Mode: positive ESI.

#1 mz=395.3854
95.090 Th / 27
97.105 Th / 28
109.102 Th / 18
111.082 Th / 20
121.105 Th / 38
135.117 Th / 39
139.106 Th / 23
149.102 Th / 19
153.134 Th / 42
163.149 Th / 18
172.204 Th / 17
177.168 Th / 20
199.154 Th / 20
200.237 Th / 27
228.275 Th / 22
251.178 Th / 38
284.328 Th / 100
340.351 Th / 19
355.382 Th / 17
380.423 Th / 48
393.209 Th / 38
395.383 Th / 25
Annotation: Low-mass fragments fit 163.149 C12H19+, 109.102 C8H13+. Eluted at 8.9 min.

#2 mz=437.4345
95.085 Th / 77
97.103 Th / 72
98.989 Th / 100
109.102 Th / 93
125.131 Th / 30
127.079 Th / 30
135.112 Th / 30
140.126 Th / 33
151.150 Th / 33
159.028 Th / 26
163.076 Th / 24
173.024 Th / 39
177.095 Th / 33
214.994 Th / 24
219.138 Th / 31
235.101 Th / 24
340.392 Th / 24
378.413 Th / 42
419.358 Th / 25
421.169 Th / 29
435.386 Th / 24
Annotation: Low-mass fragments fit 151.150 C11H19+, 109.102 C8H13+, 95.085 C7H11+. Eluted at 9.0 min.

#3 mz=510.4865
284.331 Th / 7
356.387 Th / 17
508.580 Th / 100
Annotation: Tentative composition C32H64NO3+. Some main peaks are unassigned, so the spectrum may be mixed. Eluted at 9.4 min.

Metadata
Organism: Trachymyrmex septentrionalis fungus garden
Instrument: maXis
Run details: extract: dichloromethane:methanol 2:1; material: fungus garden; treatment: PBS control; time: day 2
Data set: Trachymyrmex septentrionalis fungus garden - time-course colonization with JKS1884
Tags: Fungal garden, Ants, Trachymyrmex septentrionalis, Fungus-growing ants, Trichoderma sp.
